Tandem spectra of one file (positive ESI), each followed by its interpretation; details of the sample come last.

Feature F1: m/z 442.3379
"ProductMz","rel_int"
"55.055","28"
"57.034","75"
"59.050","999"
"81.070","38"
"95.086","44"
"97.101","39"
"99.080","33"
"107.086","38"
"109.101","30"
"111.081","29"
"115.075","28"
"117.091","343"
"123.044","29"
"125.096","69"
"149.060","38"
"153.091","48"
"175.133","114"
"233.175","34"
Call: Likely PPG (7), CC(O)COC(C)COC(C)COC(C)COC(C)COC(C)COC(C)CO (C21H44O8, [M+NH4]+). RT = 252 s.
Annotated peaks: m/z 57.034 C3H5O+; m/z 59.050 C3H7O+; m/z 95.086 C7H11+; m/z 117.091 C6H13O2+; m/z 125.096 C8H13O+; m/z 153.091 C9H13O2+; m/z 175.133 C9H19O3+
Possible structures for C21H44O8 [M+NH4]+ (probability): PPG (7), CC(O)COC(C)COC(C)COC(C)COC(C)COC(C)COC(C)CO: 0.70; CC(O)COCC(C)OCC(C)OCC(C)OCC(C)OCC(C)OCC(C)O: 0.05; none of these: 0.25

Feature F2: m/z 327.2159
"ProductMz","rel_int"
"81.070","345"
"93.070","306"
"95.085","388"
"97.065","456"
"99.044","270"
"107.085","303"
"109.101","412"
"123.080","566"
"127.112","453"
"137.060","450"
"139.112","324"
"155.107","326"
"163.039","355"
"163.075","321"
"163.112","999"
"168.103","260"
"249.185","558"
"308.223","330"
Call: Ion C18H31O5+, likely [M+H]+ of C18H30O5; structure open. RT = 253 s.
Annotated peaks: m/z 81.070 C6H9+; m/z 93.070 C7H9+; m/z 95.085 C7H11+; m/z 97.065 C6H9O+; m/z 99.044 C5H7O2+; m/z 107.085 C8H11+; m/z 109.101 C8H13+; m/z 123.080 C8H11O+; m/z 127.112 C8H15O+; m/z 137.060 C8H9O2+; m/z 139.112 C9H15O+; m/z 155.107 C9H15O2+; m/z 163.039 C9H7O3+; m/z 163.075 C10H11O2+; m/z 163.112 C11H15O+; m/z 249.185 C16H25O2+

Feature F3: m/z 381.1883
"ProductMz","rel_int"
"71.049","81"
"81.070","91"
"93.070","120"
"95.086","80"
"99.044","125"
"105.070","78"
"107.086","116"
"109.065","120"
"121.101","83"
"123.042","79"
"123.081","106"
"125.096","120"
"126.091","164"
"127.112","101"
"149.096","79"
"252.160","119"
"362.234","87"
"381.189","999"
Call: Ion formula probably C18H30NaO7+. This spectrum alone may not be enough to confirm it. RT = 250 s.
Annotated peaks: m/z 71.049 C4H7O+; m/z 81.070 C6H9+; m/z 93.070 C7H9+; m/z 95.086 C7H11+; m/z 99.044 C5H7O2+; m/z 105.070 C8H9+; m/z 107.086 C8H11+; m/z 109.065 C7H9O+; m/z 121.101 C9H13+; m/z 123.042 C5H8NaO2+; m/z 123.081 C8H11O+; m/z 125.096 C8H13O+; m/z 127.112 C8H15O+; m/z 149.096 C10H13O+; m/z 381.189 C18H30NaO7+ (precursor)

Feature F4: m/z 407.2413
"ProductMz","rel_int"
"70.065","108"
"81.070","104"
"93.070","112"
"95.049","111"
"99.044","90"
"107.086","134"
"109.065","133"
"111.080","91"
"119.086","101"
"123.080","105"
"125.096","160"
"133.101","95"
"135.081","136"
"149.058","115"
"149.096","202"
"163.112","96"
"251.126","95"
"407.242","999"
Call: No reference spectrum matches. Formula: undetermined. Low-mass fragments fit 163.112 C11H15O+, 149.096 C10H13O+, 135.081 C9H11O+, 133.101 C10H13+, 125.096 C8H13O+, 123.080 C8H11O+, 119.086 C9H11+, 111.080 C7H11O+, 109.065 C7H9O+, 107.086 C8H11+, 99.044 C5H7O2+, 95.049 C6H7O+, 93.070 C7H9+, 81.070 C6H9+, 70.065 C4H8N+. RT = 253 s

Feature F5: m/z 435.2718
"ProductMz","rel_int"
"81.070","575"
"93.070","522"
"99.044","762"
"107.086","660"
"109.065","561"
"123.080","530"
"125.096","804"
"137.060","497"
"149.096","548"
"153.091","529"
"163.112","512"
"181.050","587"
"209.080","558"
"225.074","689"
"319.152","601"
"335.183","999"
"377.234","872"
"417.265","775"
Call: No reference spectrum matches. Formula: undetermined. Low-mass fragments fit 163.112 C11H15O+, 149.096 C10H13O+, 137.060 C8H9O2+, 125.096 C8H13O+, 123.080 C8H11O+, 109.065 C7H9O+, 107.086 C8H11+, 99.044 C5H7O2+, 93.070 C7H9+, 81.070 C6H9+. RT = 250 s

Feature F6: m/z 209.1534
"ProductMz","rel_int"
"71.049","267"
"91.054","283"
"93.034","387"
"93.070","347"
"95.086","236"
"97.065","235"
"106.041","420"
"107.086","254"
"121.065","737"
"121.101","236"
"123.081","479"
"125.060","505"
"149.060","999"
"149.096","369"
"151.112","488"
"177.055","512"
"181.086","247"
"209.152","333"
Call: Ion C13H21O2+, likely [M+H]+ of C13H20O2; structure open. RT = 252 s.
Annotated peaks: m/z 71.049 C4H7O+; m/z 91.054 C7H7+; m/z 93.034 C6H5O+; m/z 93.070 C7H9+; m/z 95.086 C7H11+; m/z 97.065 C6H9O+; m/z 106.041 C7H6O+•; m/z 107.086 C8H11+; m/z 121.065 C8H9O+; m/z 121.101 C9H13+; m/z 123.081 C8H11O+; m/z 125.060 C7H9O2+; m/z 149.096 C10H13O+; m/z 151.112 C10H15O+; m/z 209.152 C13H21O2+ (precursor)

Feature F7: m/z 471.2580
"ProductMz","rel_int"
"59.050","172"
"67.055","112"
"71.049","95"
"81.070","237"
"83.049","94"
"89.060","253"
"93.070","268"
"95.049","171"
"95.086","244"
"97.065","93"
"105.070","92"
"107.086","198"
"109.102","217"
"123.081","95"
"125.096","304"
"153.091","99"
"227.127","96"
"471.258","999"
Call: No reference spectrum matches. Ranked ion formulas (unconfirmed): C24H39O9+, score 0.82. Assuming C24H39O9+: fragment formulas: 153.091 C9H13O2+, 125.096 C8H13O+, 123.081 C8H11O+, 109.102 C8H13+, 107.086 C8H11+, 105.070 C8H9+, 97.065 C6H9O+, 95.086 C7H11+, 95.049 C6H7O+, 93.070 C7H9+, 89.060 C4H9O2+, 83.049 C5H7O+, 81.070 C6H9+, 71.049 C4H7O+, 67.055 C5H7+, 59.050 C3H7O+. RT = 254 s

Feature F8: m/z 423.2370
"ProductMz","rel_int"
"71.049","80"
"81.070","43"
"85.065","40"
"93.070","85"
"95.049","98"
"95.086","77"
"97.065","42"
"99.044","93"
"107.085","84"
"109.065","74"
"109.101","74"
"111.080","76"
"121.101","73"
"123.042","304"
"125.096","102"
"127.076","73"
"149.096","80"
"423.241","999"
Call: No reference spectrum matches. Formula: undetermined. Low-mass fragments fit 149.096 C10H13O+, 127.076 C7H11O2+, 125.096 C8H13O+, 121.101 C9H13+, 111.080 C7H11O+, 109.101 C8H13+, 109.065 C7H9O+, 107.085 C8H11+, 99.044 C5H7O2+, 97.065 C6H9O+, 95.086 C7H11+, 95.049 C6H7O+, 93.070 C7H9+, 85.065 C5H9O+, 81.070 C6H9+, 71.049 C4H7O+. RT = 249 s

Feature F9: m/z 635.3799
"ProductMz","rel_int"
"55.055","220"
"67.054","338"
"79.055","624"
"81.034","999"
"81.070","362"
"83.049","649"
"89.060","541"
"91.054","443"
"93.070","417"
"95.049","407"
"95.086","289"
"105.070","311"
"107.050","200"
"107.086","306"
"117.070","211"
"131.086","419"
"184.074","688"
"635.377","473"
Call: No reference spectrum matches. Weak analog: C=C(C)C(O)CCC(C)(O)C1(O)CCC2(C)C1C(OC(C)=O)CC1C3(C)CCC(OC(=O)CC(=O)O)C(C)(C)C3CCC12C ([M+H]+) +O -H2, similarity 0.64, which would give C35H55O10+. Ranked ion formulas (unconfirmed): C35H55O10+, score 0.27. Low-mass fragments fit 131.086 C10H11+, 117.070 C9H9+, 107.086 C8H11+, 107.050 C7H7O+, 105.070 C8H9+, 95.086 C7H11+, 95.049 C6H7O+, 93.070 C7H9+, 91.054 C7H7+, 89.060 C4H9O2+, 83.049 C5H7O+, 81.070 C6H9+, 81.034 C5H5O+, 79.055 C6H7+, 67.054 C5H7+, 55.055 C4H7+. RT = 251 s

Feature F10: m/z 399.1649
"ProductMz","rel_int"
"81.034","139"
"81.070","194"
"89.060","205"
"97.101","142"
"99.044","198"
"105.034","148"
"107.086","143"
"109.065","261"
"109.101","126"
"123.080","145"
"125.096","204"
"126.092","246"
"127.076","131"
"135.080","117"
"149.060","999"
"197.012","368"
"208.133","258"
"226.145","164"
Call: Ion C19H27O9+, likely [M+H]+ of C19H26O9; structure open. Class: Benzene and substituted derivatives. A better scan would help confirm this. RT = 253 s.
Annotated peaks: m/z 81.034 C5H5O+; m/z 81.070 C6H9+; m/z 89.060 C4H9O2+; m/z 97.101 C7H13+; m/z 99.044 C5H7O2+; m/z 105.034 C7H5O+; m/z 107.086 C8H11+; m/z 109.065 C7H9O+; m/z 109.101 C8H13+; m/z 123.080 C8H11O+; m/z 125.096 C8H13O+; m/z 127.076 C7H11O2+; m/z 135.080 C9H11O+; m/z 149.060 C9H9O2+
Possible structures for C19H26O9 [M+H]+ (probability): O=C(CCC(=O)OCCOCCOC(=O)c1ccccc1)OCCOCCO (in silico): 0.10; O=C(O)CCC(=O)OCCOCCOCCOCCOC(=O)c1ccccc1 (in silico): 0.03; none of these: 0.87

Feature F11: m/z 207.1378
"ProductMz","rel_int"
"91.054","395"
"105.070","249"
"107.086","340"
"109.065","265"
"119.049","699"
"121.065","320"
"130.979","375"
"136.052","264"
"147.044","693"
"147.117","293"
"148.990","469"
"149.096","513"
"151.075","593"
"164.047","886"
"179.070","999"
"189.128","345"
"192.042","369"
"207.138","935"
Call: The ion is C13H19O2+. RT = 253 s.
Annotated peaks: m/z 91.054 C7H7+; m/z 105.070 C8H9+; m/z 107.086 C8H11+; m/z 109.065 C7H9O+; m/z 119.049 C8H7O+; m/z 121.065 C8H9O+; m/z 136.052 C8H8O2+•; m/z 147.117 C11H15+; m/z 149.096 C10H13O+; m/z 151.075 C9H11O2+; m/z 189.128 C13H17O+; m/z 207.138 C13H19O2+ (precursor)

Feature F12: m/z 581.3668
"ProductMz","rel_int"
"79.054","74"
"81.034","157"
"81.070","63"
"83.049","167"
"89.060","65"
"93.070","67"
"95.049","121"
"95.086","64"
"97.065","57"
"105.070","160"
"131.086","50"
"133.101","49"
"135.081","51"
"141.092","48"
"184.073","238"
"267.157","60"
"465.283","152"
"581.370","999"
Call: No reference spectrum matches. Formula: undetermined. Low-mass fragments fit 135.081 C9H11O+, 133.101 C10H13+, 131.086 C10H11+, 105.070 C8H9+, 97.065 C6H9O+, 95.086 C7H11+, 95.049 C6H7O+, 93.070 C7H9+, 89.060 C4H9O2+, 83.049 C5H7O+, 81.070 C6H9+, 81.034 C5H5O+, 79.054 C6H7+. RT = 249 s

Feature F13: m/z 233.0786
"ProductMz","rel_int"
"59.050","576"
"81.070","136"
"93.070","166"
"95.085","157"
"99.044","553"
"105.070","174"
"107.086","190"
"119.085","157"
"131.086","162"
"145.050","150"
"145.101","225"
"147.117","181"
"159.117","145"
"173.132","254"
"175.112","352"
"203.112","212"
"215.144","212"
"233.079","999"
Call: Ion formula probably C11H14NaO4+. RT = 251 s.
Annotated peaks: m/z 59.050 C3H7O+; m/z 81.070 C6H9+; m/z 93.070 C7H9+; m/z 95.085 C7H11+; m/z 99.044 C5H7O2+; m/z 105.070 C8H9+; m/z 107.086 C8H11+; m/z 119.085 C9H11+; m/z 131.086 C10H11+; m/z 145.050 C6H9O4+; m/z 233.079 C11H14NaO4+ (precursor)

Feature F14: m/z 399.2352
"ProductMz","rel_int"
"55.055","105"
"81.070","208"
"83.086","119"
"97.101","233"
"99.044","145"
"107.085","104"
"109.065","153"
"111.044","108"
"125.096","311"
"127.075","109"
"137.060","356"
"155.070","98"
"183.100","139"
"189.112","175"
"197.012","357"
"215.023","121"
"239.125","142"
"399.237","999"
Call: Ion formula probably C19H36NaO7+. RT = 249 s.
Annotated peaks: m/z 55.055 C4H7+; m/z 81.070 C6H9+; m/z 83.086 C6H11+; m/z 97.101 C7H13+; m/z 99.044 C5H7O2+; m/z 107.085 C8H11+; m/z 109.065 C7H9O+; m/z 111.044 C6H7O2+; m/z 125.096 C8H13O+; m/z 127.075 C7H11O2+; m/z 137.060 C8H9O2+; m/z 155.070 C8H11O3+; m/z 189.112 C9H17O4+; m/z 239.125 C11H20NaO4+; m/z 399.237 C19H36NaO7+ (precursor)

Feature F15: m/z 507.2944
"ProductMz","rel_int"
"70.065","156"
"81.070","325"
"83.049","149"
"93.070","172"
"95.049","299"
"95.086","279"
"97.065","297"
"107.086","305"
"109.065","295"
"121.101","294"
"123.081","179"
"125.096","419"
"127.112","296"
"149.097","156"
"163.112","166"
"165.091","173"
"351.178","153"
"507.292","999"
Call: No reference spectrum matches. Formula: undetermined. Low-mass fragments fit 163.112 C11H15O+, 149.097 C10H13O+, 127.112 C8H15O+, 125.096 C8H13O+, 123.081 C8H11O+, 121.101 C9H13+, 109.065 C7H9O+, 107.086 C8H11+, 97.065 C6H9O+, 95.086 C7H11+, 95.049 C6H7O+, 93.070 C7H9+, 83.049 C5H7O+, 81.070 C6H9+, 70.065 C4H8N+. RT = 252 s

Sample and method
Acquired on: Q Exactive
Method: C18 RP-UHPLC Q Exactive positive
Run type: blank
Project: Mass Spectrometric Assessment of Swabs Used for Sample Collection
Keywords: Swab, metabolomics, GNPS, feces
